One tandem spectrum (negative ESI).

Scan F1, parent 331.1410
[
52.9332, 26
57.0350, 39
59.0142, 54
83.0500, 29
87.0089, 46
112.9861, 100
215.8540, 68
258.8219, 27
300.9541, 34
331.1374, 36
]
Best ion formula, uncertain: C15H23O8-. This ion alone may not settle the call. The spectrum may be mixed. It comes off at 64 s. CE 28.

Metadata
Organism: Mus musculus
Acquired on: Thermo Q Exactive HF hybrid Orbitrap
Preparation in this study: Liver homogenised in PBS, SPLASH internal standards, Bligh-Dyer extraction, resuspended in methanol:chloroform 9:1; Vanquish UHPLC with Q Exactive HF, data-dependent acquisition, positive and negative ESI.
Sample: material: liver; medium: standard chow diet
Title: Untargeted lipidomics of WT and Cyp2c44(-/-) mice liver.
